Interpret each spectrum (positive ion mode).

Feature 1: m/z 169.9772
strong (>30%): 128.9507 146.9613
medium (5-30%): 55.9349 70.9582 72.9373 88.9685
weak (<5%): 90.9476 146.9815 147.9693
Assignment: Likely inorganic or metal-containing ion. Confidence 0.80. RT 5.9 min.

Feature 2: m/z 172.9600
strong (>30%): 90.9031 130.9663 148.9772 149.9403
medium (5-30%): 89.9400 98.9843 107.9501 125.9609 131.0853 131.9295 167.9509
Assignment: Likely inorganic or metal-containing ion. Confidence 0.80. RT 6.2 min.

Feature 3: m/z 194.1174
strong (>30%): 135.0440 [C8H7O2+ loss of C3H9N] 194.1175 [precursor]
medium (5-30%): 58.0656 [C3H8N+ loss of C8H8O2] 71.9522 111.9683 112.9783 129.9788 130.9888
weak (<5%): 70.9420 107.0492 [C7H7O+ loss of C4H9NO] 112.9666 130.9664 136.0481 148.9772
Assignment: Ion C11H16NO2+, likely [M]+ of C11H16NO2; structure open. Confidence 0.81. RT 5.8 min.
Chance of each structure for C11H16NO2 [M]+: (4-carboxyphenyl)methyl-trimethylazanium, C[N+](C)(C)Cc1ccc(C(=O)O)cc1, p=48%; (3-carboxyphenyl)methyl-trimethylazanium, C[N+](C)(C)Cc1cccc(C(=O)O)c1, p=3%; something else, p=49%

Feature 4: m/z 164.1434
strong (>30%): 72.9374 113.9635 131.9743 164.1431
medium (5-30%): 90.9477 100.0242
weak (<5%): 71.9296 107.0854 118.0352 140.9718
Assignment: Likely inorganic or metal-containing ion. A better scan would help confirm this. Confidence 0.78. RT 6.2 min.

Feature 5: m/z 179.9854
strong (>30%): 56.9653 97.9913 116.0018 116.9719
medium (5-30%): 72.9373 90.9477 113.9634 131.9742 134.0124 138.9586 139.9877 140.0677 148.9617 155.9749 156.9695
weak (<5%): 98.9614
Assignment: Likely inorganic or metal-containing ion. Confidence 0.80. RT 5.9 min.

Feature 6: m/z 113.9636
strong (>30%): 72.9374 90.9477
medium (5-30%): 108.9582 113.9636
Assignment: Probably not a sample metabolite as such: iron adduct ion, FeC2H4NO+. Confidence 0.97. RT 5.8 min.

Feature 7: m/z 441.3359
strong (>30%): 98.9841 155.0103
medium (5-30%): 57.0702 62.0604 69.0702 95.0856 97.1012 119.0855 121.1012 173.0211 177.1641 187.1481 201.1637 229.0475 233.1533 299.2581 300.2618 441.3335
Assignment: Tentative composition C29H45O3+. Some main peaks are unassigned, so the spectrum may be mixed. RT 5.9 min.

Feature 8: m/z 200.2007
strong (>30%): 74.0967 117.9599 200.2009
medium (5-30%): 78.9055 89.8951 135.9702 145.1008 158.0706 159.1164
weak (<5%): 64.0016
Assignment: Ion C12H26NO+, likely [M+H]+ of C12H25NO; structure open. RT 6.0 min.

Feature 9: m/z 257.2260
strong (>30%): 140.0681 257.2257 [precursor]
medium (5-30%): 105.0698 [C8H9+ loss of C11H20] 133.1004 [C10H13+ loss of C9H16] 135.1168 [C10H15+ loss of C9H14] 147.1169 [C11H15+ loss of C8H14] 149.1320 [C11H17+ loss of C8H12] 159.1169 [C12H15+ loss of C7H14] 161.1330 [C12H17+ loss of C7H12] 180.2157 201.1633 [C15H21+ loss of C4H8] 221.9318
Assignment: Ion formula C19H29+; adduct and structure open. Confidence 1.00. RT 6.2 min.
Chance of each structure: Androstane-3,17-diol, CC12CCC3C(CCC4CC(O)CCC43C)C1CCC2O as [M+H-2H2O]+, p=30%; Androstenol, CC12C=CCC1C1CCC3CC(O)CCC3(C)C1CC2 as [M+H-H2O]+, p=11%; CC12CCCC=C1CCC1C2CCC2(C)C(O)CCC12 as [M+H-H2O]+, p=9%; CC12CCCCC1=CCC1C2=CCC2(C)CCCC12 as [M+H]+, p=4%; something else, p=46%

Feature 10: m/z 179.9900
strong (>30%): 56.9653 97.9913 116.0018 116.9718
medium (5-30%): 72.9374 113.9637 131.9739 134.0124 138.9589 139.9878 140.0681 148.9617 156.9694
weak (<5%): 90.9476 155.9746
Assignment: Likely inorganic or metal-containing ion. Confidence 0.80. RT 6.2 min.

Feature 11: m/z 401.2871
strong (>30%): 115.0366 [C3H8NaO3+] 401.2874 [precursor]
weak (<5%): 78.0725 80.0839 81.0698 [C6H9+] 145.0606 180.8702 209.8759 335.2452 383.3313
Assignment: Ion C20H42NaO6+, likely [M+Na]+ of C20H42O6; structure open. A better scan would help confirm this. Confidence 0.80. RT 6.0 min.

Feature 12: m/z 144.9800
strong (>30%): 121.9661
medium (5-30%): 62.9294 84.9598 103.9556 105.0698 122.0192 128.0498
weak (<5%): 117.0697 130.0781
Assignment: Likely inorganic or metal-containing ion. Confidence 0.80. RT 5.9 min.

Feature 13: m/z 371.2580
strong (>30%): 235.1692 [C15H23O2+ loss of C9H12O] 371.2578 [precursor]
medium (5-30%): 95.0854 [C7H11+] 97.0648 [C6H9O+] 161.0955 [C11H13O+] 175.1115 [C12H15O+ loss of C12H20O2] 217.1583 [C15H21O+ loss of C9H14O2]
weak (<5%): 81.0698 [C6H9+] 93.0698 [C7H9+] 107.0849 [C8H11+] 119.0853 [C9H11+] 121.1012 [C9H13+] 135.1169 [C10H15+] 147.1172 [C11H15+] 149.0965 [C10H13O+] 157.1015 [C12H13+] 199.1487 [C15H19+ loss of C9H16O3] 353.2487 [C24H33O2+ loss of H2O]
Assignment: [M+H]+ of C24H34O3, probably 3-oxochola-4,6-dien-24-oate, CC(CCC(=O)O)C1CCC2C3C=CC4=CC(=O)CCC4(C)C3CCC12C. Confidence 0.81. RT 6.2 min.
Chance of each structure for C24H34O3 [M+H]+: 3-oxochola-4,6-dien-24-oate, CC(CCC(=O)O)C1CCC2C3C=CC4=CC(=O)CCC4(C)C3CCC12C, p=81%; something else, p=19%

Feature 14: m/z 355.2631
strong (>30%): 159.1168 [C12H15+ loss of C12H20O2] 179.0337 355.2624 [precursor]
medium (5-30%): 93.0701 [C7H9+] 95.0854 [C7H11+] 105.0701 [C8H9+] 107.0855 [C8H11+] 109.1010 [C8H13+] 121.1014 [C9H13+] 133.1014 [C10H13+] 145.1010 [C11H13+] 147.1171 [C11H15+] 161.1325 [C12H17+ loss of C12H18O2] 173.1331 [C13H17+ loss of C11H18O2] 175.1487 [C13H19+ loss of C11H16O2] 199.1477 [C15H19+ loss of C9H16O2] 299.0891 337.2527 [C24H33O+ loss of H2O]
Assignment: Ion formula C24H35O2+; adduct and structure open. Likely class: Steroids and steroid derivatives. Confidence 0.94. RT 6.1 min.

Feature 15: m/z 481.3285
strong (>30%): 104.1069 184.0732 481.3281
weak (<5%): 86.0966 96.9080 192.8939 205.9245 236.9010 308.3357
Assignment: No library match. No formula scored well. By mass alone: 104.1069 C5H14NO+, 86.0966 C5H12N+. Commonly read as 104.1069 (choline), though other structures fit. RT 5.9 min.

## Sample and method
Species: Rattus norvegicus
Instrument: Q Exactive
Sample: setting: site MI; extract: 50% MeOH; method: C18 reverse phase, positive mode, Q Exactive; material: cecum
Data set: CMI - SEED - Cecum Metabolomics
